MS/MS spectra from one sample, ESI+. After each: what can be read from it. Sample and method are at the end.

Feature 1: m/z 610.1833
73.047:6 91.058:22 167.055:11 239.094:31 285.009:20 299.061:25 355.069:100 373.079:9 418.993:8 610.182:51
Reads as siloxane background ion. Eluted at 1094 s.

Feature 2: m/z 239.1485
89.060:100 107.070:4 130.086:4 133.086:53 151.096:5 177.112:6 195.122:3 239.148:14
[M+H]+ of C10H22O6, probably pentaethylene glycol, OCCOCCOCCOCCOCCO. Class: Organooxygen compounds. Eluted at 1059 s.
Candidates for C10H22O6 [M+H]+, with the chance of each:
  pentaethylene glycol, OCCOCCOCCOCCOCCO: 90%
  something else: 10%
Peaks:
  239.148 C10H23O6+ (precursor)
  177.112 C8H17O4+ (*CCOCCOCCOCCO)
  151.096 C6H15O4+ (*OCCOCCOCCO)
  133.086 C6H13O3+ (*CCOCCOCCO)
  89.060 C4H9O2+ (*CCOCCO)

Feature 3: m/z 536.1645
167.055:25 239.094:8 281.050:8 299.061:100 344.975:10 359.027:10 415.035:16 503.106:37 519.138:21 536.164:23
Reads as siloxane background ion. Eluted at 1085 s.

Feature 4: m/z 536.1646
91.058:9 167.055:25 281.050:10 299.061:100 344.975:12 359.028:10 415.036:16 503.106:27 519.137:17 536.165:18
Reads as siloxane background ion. Eluted at 1041 s.

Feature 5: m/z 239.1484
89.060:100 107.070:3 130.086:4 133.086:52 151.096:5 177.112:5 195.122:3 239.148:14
[M+H]+ of C10H22O6, probably pentaethylene glycol, OCCOCCOCCOCCOCCO. Eluted at 1092 s.
Candidates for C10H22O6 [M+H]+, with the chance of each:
  pentaethylene glycol, OCCOCCOCCOCCOCCO: 90%
  something else: 10%
Peaks:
  239.148 C10H23O6+ (precursor)
  177.112 C8H17O4+ (*CCOCCOCCOCCO)
  151.096 C6H15O4+ (*OCCOCCOCCO)
  133.086 C6H13O3+ (*CCOCCOCCO)
  89.060 C4H9O2+ (*CCOCCO)

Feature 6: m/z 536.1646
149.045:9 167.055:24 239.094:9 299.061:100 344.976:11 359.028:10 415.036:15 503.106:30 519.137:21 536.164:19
Reads as siloxane background ion. Eluted at 1063 s.

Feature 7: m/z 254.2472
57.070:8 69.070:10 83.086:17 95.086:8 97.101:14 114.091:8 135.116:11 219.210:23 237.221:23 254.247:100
Ion C16H32NO+, likely [M+H]+ of C16H31NO; structure open. Eluted at 1041 s.
Peaks:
  254.247 C16H32NO+ (precursor)
  237.221 C16H29O+ (NH3 lost)
  219.210 C16H27+ (H2O + NH3 lost)
  135.116 C10H15+ (C6H17NO lost)
  114.091 C6H12NO+ (C10H20 lost)
  97.101 C7H13+ (C9H19NO lost)
  95.086 C7H11+ (C9H21NO lost)
  83.086 C6H11+ (C10H21NO lost)
  69.070 C5H9+ (C11H23NO lost)
  57.070 C4H9+ (C12H23NO lost)

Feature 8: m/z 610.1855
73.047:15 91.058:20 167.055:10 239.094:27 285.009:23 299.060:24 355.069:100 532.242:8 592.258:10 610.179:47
Reads as siloxane background ion. Eluted at 1117 s.

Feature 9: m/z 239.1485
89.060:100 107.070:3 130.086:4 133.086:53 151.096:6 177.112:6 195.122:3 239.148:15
[M+H]+ of C10H22O6, probably pentaethylene glycol, OCCOCCOCCOCCOCCO. Eluted at 1081 s.
Candidates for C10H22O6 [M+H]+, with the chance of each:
  pentaethylene glycol, OCCOCCOCCOCCOCCO: 90%
  something else: 10%
Peaks:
  239.148 C10H23O6+ (precursor)
  177.112 C8H17O4+ (*CCOCCOCCOCCO)
  151.096 C6H15O4+ (*OCCOCCOCCO)
  133.086 C6H13O3+ (*CCOCCOCCO)
  89.060 C4H9O2+ (*CCOCCO)

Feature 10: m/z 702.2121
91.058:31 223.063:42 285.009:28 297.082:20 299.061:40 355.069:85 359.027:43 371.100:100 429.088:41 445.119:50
Reads as siloxane background ion. Eluted at 1037 s.

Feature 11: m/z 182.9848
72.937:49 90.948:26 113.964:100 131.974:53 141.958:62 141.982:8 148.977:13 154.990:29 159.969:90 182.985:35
Reads as inorganic or metal-containing ion. Eluted at 1086 s.

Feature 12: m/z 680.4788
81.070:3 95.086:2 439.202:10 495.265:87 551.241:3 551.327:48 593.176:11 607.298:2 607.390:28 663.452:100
[M+NH4]+ of C42H63O4P, probably Tris(2,4-di-tert-butylphenyl)phosphate, CC(C)(C)c1ccc(OP(=O)(Oc2ccc(C(C)(C)C)cc2C(C)(C)C)Oc2ccc(C(C)(C)C)cc2C(C)(C)C)c(C(C)(C)C)c1. Eluted at 1121 s.
Candidates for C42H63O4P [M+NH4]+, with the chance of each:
  Tris(2,4-di-tert-butylphenyl)phosphate, CC(C)(C)c1ccc(OP(=O)(Oc2ccc(C(C)(C)C)cc2C(C)(C)C)Oc2ccc(C(C)(C)C)cc2C(C)(C)C)c(C(C)(C)C)c1: 72%
  tris(3,5-ditert-butylphenyl) phosphate, CC(C)(C)c1cc(OP(=O)(Oc2cc(C(C)(C)C)cc(C(C)(C)C)c2)Oc2cc(C(C)(C)C)cc(C(C)(C)C)c2)cc(C(C)(C)C)c1: 4%
  something else: 24%
Peaks:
  663.452 C42H64O4P+ (NH3 lost)
  607.390 C38H56O4P+ (C4H11N lost)
  551.327 C34H48O4P+ (C8H19N lost)
  495.265 C30H40O4P+ (C12H27N lost)
  439.202 C26H32O4P+

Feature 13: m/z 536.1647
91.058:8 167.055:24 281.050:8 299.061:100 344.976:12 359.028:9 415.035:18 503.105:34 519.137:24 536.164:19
Reads as siloxane background ion. Eluted at 1107 s.

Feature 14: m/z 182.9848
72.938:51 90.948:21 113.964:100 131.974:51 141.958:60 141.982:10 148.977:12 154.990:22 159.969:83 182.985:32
Reads as inorganic or metal-containing ion. Eluted at 1131 s.

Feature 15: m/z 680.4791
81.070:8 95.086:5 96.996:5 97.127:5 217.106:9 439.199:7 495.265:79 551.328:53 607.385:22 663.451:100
[M+NH4]+ of C42H63O4P, probably Tris(2,4-di-tert-butylphenyl)phosphate, CC(C)(C)c1ccc(OP(=O)(Oc2ccc(C(C)(C)C)cc2C(C)(C)C)Oc2ccc(C(C)(C)C)cc2C(C)(C)C)c(C(C)(C)C)c1. Class: Organic phosphoric acids and derivatives. Eluted at 1098 s.
Candidates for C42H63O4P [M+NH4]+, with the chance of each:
  Tris(2,4-di-tert-butylphenyl)phosphate, CC(C)(C)c1ccc(OP(=O)(Oc2ccc(C(C)(C)C)cc2C(C)(C)C)Oc2ccc(C(C)(C)C)cc2C(C)(C)C)c(C(C)(C)C)c1: 71%
  tris(3,5-ditert-butylphenyl) phosphate, CC(C)(C)c1cc(OP(=O)(Oc2cc(C(C)(C)C)cc(C(C)(C)C)c2)Oc2cc(C(C)(C)C)cc(C(C)(C)C)c2)cc(C(C)(C)C)c1: 4%
  something else: 25%
Peaks:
  663.451 C42H64O4P+ (NH3 lost)
  551.328 C34H48O4P+ (C8H19N lost)
  495.265 C30H40O4P+ (C12H27N lost)
  95.086 C7H11+
  81.070 C6H9+

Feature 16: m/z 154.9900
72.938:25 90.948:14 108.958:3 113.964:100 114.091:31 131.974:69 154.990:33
Reads as inorganic or metal-containing ion. Eluted at 1050 s.

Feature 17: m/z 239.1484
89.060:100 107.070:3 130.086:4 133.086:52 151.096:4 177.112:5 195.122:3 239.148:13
[M+H]+ of C10H22O6, probably pentaethylene glycol, OCCOCCOCCOCCOCCO. Eluted at 1036 s.
Candidates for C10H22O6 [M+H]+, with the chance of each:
  pentaethylene glycol, OCCOCCOCCOCCOCCO: 90%
  something else: 10%
Peaks:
  239.148 C10H23O6+ (precursor)
  177.112 C8H17O4+ (*CCOCCOCCOCCO)
  151.096 C6H15O4+ (*OCCOCCOCCO)
  133.086 C6H13O3+ (*CCOCCOCCO)
  89.060 C4H9O2+ (*CCOCCO)

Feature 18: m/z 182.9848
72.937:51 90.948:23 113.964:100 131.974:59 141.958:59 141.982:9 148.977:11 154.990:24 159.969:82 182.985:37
Reads as inorganic or metal-containing ion. Eluted at 1031 s.

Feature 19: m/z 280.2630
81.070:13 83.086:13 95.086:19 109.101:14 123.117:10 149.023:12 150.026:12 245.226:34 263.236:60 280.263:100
Ion C18H34NO+, likely [M+H]+ of C18H33NO; structure open. Eluted at 1093 s.
Peaks:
  280.263 C18H34NO+ (precursor)
  263.236 C18H31O+ (NH3 lost)
  245.226 C18H29+ (H2O + NH3 lost)
  123.117 C9H15+ (C9H19NO lost)
  109.101 C8H13+ (C10H21NO lost)
  95.086 C7H11+ (C11H23NO lost)
  83.086 C6H11+ (C12H23NO lost)
  81.070 C6H9+ (C12H25NO lost)

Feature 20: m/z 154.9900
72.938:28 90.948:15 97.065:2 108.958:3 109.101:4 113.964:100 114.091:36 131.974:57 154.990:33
Reads as inorganic or metal-containing ion. Eluted at 1106 s.

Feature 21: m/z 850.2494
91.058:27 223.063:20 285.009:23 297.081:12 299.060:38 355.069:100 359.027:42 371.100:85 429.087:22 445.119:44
Reads as siloxane background ion. Eluted at 1103 s.

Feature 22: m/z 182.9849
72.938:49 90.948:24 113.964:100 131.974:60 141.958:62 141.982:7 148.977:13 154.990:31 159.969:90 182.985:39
Reads as inorganic or metal-containing ion. Eluted at 1108 s.

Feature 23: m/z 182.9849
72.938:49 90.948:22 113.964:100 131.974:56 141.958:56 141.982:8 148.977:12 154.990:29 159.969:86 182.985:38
Reads as inorganic or metal-containing ion. Eluted at 1119 s.

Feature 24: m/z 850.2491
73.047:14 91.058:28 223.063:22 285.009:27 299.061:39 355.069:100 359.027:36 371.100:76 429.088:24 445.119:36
Reads as siloxane background ion. Eluted at 1126 s.

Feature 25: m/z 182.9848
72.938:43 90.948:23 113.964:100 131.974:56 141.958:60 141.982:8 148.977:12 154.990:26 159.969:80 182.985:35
Reads as inorganic or metal-containing ion. Eluted at 1042 s.

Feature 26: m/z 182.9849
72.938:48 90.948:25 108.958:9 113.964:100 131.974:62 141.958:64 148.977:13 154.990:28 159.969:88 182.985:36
Reads as inorganic or metal-containing ion. Eluted at 1064 s.

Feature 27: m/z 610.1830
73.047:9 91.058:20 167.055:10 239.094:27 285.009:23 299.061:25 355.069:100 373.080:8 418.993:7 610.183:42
Reads as siloxane background ion. Eluted at 1128 s.

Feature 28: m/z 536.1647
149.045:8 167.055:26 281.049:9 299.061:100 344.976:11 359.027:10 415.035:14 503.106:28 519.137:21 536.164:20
Reads as siloxane background ion. Eluted at 1074 s.

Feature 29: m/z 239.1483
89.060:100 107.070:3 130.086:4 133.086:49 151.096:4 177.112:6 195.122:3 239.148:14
[M+H]+ of C10H22O6, probably pentaethylene glycol, OCCOCCOCCOCCOCCO. Class: Organooxygen compounds. Eluted at 1122 s.
Candidates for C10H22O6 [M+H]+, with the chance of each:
  pentaethylene glycol, OCCOCCOCCOCCOCCO: 90%
  something else: 10%
Peaks:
  239.148 C10H23O6+ (precursor)
  177.112 C8H17O4+ (*CCOCCOCCOCCO)
  133.086 C6H13O3+ (*CCOCCOCCO)
  89.060 C4H9O2+ (*CCOCCO)

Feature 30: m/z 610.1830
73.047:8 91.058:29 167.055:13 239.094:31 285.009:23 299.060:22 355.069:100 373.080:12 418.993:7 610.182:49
Reads as siloxane background ion. Eluted at 1083 s.

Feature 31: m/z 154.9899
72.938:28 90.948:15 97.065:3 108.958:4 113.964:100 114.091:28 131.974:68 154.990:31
Reads as inorganic or metal-containing ion. Eluted at 1129 s.

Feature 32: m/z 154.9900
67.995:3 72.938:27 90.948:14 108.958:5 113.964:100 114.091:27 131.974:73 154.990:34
Reads as inorganic or metal-containing ion. Eluted at 1072 s.

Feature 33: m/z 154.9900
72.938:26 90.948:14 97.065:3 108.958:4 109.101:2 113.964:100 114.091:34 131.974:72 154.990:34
Reads as inorganic or metal-containing ion. Eluted at 1083 s.

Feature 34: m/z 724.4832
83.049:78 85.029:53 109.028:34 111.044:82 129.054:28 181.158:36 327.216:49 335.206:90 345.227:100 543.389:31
Ion C36H70NO13+, likely [M+NH4]+ of C36H66O13; structure open. Eluted at 1043 s.
Candidates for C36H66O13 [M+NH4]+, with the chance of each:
  CCCCCCCCCCCC(=O)OCC1OC(COC(=O)CCCCCCCCCCC)(OC2OC(CO)C(O)C(O)C2O)C(O)C1O: 5%
  CCCCCCCCCCCC(=O)OCC1OC(OC2(CO)OC(COC(=O)CCCCCCCCCCC)C(O)C2O)C(O)C(O)C1O: 4%
  CCCCCCCCCCCC(=O)OCC1OC(OC2(CO)OC(CO)C(O)C2OC(=O)CCCCCCCCCCC)C(O)C(O)C1O: 3%
  something else: 88%
Peaks:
  543.389 C30H55O8+ (C6H15NO5 lost)
  345.227 C18H33O6+
  335.206 C16H31O7+
  327.216 C18H31O5+
  181.158 C12H21O+
  129.054 C6H9O3+
  111.044 C6H7O2+
  109.028 C6H5O2+
  85.029 C4H5O2+
  83.049 C5H7O+

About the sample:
Species: Solanum
Mass spectrometer: Q Exactive Plus
Preparation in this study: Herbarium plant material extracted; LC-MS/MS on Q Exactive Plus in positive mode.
Run details: material: herbarium plant specimen; method: positive mode, Q Exactive Plus
Title: RFA Herbarium Solanum samples 2018
Accession: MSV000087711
